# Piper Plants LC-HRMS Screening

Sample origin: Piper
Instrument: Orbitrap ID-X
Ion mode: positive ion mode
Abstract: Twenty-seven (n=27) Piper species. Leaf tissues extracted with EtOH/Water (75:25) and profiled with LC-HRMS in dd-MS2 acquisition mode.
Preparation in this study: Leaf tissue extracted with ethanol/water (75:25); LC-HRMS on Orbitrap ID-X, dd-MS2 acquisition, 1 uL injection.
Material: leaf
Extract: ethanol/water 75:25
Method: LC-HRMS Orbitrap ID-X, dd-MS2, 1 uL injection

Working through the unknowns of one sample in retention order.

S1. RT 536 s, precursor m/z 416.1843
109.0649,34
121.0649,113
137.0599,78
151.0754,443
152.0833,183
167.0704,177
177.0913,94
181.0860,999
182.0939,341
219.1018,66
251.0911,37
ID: Low-mass fragments fit 167.0704 C9H11O3+, 151.0754 C9H11O2+, 137.0599 C8H9O2+, 121.0649 C8H9O+. Candidate ion formulas, none certain: C19H31NO7P+ (score 0.09, explains 100%). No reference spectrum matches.

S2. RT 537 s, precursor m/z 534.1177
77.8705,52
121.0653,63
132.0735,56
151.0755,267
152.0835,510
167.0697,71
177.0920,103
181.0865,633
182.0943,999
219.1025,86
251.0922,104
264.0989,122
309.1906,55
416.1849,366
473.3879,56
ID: Low-mass fragments fit 151.0755 C9H11O2+, 121.0653 C8H9O+. No formula scored well. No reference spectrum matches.

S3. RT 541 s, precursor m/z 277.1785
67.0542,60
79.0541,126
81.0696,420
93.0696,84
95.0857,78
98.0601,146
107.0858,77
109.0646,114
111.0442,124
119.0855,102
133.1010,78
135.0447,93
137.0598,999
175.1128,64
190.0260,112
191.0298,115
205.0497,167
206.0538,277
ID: Low-mass fragments fit 137.0598 C8H9O2+, 133.1010 C10H13+, 119.0855 C9H11+, 111.0442 C6H7O2+, 109.0646 C7H9O+, 107.0858 C8H11+, 98.0601 C5H8NO+, 95.0857 C7H11+, 93.0696 C7H9+, 81.0696 C6H9+, 79.0541 C6H7+, 67.0542 C5H7+. No formula scored well. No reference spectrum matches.

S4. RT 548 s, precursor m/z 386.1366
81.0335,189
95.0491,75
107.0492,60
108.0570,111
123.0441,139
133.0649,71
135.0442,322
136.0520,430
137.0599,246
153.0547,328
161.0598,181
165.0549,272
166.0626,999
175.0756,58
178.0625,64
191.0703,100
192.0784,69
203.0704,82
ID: Low-mass fragments fit 153.0547 C8H9O3+, 137.0599 C8H9O2+, 123.0441 C7H7O2+, 107.0492 C7H7O+, 95.0491 C6H7O+, 81.0335 C5H5O+. Candidate ion formulas, none certain: C17H25NO7P+ (score 0.13, explains 100%). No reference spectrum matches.

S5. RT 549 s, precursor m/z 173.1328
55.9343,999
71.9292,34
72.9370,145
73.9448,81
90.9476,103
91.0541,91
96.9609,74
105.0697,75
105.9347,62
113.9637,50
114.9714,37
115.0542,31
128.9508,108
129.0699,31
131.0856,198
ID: Reads as inorganic or metal-containing ion.

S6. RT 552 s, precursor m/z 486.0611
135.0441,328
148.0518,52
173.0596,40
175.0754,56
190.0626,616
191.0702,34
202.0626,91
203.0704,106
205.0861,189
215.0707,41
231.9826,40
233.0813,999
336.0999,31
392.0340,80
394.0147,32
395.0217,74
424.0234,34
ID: Candidate ion formulas, none certain: C21H16N3O9S+ (score 0.25, explains 97%). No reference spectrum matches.

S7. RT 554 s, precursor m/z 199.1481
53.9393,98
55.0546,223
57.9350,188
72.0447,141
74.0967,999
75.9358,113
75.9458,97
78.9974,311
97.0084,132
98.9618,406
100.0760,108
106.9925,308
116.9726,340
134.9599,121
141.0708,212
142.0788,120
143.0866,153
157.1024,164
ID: Ion formula probably C15H19+. This spectrum alone may not be enough to confirm it. Some main peaks are unassigned, so the spectrum may be mixed.

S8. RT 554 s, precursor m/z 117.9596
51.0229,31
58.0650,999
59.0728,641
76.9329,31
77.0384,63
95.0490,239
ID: No formula scored well. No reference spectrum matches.
